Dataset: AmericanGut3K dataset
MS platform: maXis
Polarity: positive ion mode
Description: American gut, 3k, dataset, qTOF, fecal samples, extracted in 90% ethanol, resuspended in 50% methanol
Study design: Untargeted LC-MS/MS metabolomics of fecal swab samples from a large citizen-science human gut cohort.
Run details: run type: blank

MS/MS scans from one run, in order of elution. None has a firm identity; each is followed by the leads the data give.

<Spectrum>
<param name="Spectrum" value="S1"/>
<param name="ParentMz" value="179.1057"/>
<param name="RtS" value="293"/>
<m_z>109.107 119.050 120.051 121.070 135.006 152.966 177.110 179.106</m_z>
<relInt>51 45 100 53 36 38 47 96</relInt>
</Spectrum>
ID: Ion formula probably C11H15O2+. A better scan would help confirm this.

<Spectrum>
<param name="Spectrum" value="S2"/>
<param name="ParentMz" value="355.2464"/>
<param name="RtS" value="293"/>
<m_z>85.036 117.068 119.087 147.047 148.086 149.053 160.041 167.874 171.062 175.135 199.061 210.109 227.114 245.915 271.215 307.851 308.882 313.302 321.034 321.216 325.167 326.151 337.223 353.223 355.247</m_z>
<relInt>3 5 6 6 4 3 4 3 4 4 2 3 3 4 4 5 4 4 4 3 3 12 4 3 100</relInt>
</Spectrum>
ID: Ion formula probably C18H36NaO5+. This ion alone may not settle the call.

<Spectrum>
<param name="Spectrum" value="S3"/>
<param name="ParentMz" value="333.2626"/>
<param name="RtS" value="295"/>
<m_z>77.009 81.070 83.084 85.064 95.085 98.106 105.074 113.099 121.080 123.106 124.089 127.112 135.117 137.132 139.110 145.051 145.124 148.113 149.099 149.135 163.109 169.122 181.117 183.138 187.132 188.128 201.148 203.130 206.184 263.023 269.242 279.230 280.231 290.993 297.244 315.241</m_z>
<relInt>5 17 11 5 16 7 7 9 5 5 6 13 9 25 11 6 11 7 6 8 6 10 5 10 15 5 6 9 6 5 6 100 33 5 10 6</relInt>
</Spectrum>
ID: Ion formula probably C18H37O5+. (p = 0.61).
Candidates for C18H36O5 [M+H]+, with the chance of each: 0.04 9,10,13-trihydroxystearic acid, CCCCCC(O)CCC(O)C(O)CCCCCCCC(=O)O | 0.04 9,10,12-trihydroxyoctadecanoic acid, CCCCCCC(O)CC(O)C(O)CCCCCCCC(=O)O | 0.03 Isophloionolic acid, O=C(O)CCCCCCCC(O)C(O)CCCCCCCCO | 0.89 something else
Peaks: 81.070 = C6H9+ | 83.084 = C6H11+ | 85.064 = C5H9O+ | 95.085 = C7H11+ | 127.112 = C8H15O+ | 135.117 = C10H15+ | 137.132 = C10H17+ | 169.122 = C10H17O2+ | 183.138 = C11H19O2+ | 187.132 = C10H19O3+ | 201.148 = C11H21O3+ | 279.230 = C18H31O2+

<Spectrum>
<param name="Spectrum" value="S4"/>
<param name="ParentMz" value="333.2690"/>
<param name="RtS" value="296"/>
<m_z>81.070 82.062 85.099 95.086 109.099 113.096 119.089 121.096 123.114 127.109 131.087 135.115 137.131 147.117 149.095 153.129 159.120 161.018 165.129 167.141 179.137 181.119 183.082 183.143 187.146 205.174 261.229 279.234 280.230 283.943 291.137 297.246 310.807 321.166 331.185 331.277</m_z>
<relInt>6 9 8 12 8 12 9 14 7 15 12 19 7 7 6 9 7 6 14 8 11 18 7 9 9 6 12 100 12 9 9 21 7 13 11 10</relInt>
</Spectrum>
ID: Losses from the precursor: 2 H2O to 297.246. Low-mass fragments fit 121.096 C4H13N2O2+, 95.086 C7H11+, 81.070 C6H9+. Formula: undetermined. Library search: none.

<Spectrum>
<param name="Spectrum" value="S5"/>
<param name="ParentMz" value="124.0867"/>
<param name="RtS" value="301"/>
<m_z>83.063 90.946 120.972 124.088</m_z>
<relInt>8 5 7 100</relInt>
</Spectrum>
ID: Ion formula probably C6H10N3+.

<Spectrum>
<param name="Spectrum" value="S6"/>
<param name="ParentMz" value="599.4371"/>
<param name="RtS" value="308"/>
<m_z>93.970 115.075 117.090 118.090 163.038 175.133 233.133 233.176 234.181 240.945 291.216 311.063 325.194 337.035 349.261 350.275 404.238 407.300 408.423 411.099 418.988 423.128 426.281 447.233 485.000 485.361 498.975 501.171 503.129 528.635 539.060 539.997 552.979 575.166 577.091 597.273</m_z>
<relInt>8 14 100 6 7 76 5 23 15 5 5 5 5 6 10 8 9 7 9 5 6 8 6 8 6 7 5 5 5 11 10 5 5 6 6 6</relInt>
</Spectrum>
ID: [M+H]+ of C30H62O11; best candidate, uncertain: PPG (10), CC(O)COC(C)COC(C)COC(C)COC(C)COC(C)COC(C)COC(C)COC(C)COC(C)CO. (p = 0.52).
Candidates for C30H62O11 [M+H]+, with the chance of each: 0.52 PPG (10), CC(O)COC(C)COC(C)COC(C)COC(C)COC(C)COC(C)COC(C)COC(C)COC(C)CO | 0.18 CC(O)COC(C)COC(C)COC(C)COC(C)COCC(C)OCC(C)OCC(C)OCC(C)OCC(C)O | 0.30 something else
Peaks: 115.075 = C6H11O2+ | 117.090 = C6H13O2+ | 163.038 = C9H7O3+ | 175.133 = C9H19O3+ | 233.133 = C18H17+ | 233.176 = C12H25O4+ | 291.216 = C15H31O5+ | 407.300 = C21H43O7+

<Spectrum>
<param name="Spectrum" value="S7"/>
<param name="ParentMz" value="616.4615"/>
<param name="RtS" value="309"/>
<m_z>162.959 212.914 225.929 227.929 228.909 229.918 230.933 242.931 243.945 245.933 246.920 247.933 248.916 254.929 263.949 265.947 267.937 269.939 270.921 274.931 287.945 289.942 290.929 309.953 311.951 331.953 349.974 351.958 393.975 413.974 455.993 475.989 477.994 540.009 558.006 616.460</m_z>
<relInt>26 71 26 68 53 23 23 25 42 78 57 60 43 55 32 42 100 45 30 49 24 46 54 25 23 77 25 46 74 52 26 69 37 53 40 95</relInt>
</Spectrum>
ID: Ion formula probably C30H66NO11+. A better scan would help confirm this. Some main peaks are unassigned, so the spectrum may be mixed.

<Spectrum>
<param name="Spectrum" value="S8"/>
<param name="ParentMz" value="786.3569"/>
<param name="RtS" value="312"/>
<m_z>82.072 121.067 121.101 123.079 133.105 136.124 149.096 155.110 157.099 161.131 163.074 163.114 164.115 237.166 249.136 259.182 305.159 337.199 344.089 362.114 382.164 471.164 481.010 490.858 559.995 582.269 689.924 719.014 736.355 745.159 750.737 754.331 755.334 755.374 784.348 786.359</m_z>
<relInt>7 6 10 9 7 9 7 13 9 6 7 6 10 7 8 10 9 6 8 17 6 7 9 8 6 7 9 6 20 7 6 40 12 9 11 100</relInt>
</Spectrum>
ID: [M+H]+ of C43H51N3O11; best candidate, uncertain: Rifaximin, COC1C=COC2(C)Oc3c(C)c(O)c4c(O)c(c5c(nc6cc(C)ccn65)c4c3C2=O)NC(=O)C(C)=CC=CC(C)C(O)C(C)C(O)C(C)C(OC(C)=O)C1C.

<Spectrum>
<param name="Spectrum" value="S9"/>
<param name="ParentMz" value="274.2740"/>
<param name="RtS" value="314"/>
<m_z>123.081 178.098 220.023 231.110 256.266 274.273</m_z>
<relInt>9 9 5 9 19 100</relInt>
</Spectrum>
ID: Composition C16H36NO2+; not identified further. A better scan would help confirm this.

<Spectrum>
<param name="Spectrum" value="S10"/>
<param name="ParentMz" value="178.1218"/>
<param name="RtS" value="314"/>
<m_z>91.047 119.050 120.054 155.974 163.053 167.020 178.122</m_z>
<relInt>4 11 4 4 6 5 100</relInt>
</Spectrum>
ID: Composition C11H16NO+; not identified further. A better scan would help confirm this.

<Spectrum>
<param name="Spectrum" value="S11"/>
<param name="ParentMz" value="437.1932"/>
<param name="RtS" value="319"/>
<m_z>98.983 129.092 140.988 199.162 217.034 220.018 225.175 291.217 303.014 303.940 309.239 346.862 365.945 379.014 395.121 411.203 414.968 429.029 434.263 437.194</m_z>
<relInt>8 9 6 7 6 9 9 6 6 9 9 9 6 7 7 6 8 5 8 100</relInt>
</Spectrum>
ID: Ion formula probably C24H30NaO6+. A better scan would help confirm this.

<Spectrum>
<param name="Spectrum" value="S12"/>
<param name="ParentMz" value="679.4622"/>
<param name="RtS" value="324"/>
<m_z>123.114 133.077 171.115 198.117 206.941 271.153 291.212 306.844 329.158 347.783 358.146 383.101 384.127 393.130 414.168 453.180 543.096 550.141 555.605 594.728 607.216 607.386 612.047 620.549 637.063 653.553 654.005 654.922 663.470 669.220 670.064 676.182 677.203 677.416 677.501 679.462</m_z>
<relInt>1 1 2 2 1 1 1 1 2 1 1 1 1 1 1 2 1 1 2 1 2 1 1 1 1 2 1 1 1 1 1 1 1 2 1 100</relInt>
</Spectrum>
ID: Ion formula probably C33H68NaO12+. This ion alone may not settle the call.

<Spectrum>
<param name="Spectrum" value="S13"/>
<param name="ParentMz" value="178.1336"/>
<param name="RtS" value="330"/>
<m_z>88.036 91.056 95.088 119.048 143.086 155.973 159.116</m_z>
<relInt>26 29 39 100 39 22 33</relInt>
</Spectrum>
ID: Formula: undetermined. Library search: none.

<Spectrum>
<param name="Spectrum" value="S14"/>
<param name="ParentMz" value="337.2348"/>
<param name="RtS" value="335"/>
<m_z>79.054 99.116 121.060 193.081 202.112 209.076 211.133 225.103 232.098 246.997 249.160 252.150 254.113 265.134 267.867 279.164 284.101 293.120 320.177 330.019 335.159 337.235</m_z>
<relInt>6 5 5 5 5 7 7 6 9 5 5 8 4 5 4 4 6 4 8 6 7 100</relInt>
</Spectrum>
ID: Ion formula probably C20H33O4+. A better scan would help confirm this.

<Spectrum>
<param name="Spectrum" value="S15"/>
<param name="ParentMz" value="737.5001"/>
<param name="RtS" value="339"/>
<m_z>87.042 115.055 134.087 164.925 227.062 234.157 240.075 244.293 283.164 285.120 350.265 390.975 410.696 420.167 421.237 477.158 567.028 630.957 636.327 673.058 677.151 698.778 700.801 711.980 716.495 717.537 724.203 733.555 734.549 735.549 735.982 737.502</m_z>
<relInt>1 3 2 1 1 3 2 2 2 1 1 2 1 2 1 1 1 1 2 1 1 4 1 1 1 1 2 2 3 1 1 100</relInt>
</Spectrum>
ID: Composition C36H74NaO13+; not identified further. This ion alone may not settle the call.

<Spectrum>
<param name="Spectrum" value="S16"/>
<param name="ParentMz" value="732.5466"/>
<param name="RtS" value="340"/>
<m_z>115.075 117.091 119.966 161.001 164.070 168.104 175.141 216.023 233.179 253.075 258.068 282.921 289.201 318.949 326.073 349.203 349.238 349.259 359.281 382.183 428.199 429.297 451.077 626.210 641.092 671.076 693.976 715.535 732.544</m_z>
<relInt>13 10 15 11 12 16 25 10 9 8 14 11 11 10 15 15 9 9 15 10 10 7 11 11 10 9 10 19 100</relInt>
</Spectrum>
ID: Ion formula probably C36H78NO13+. A better scan would help confirm this.
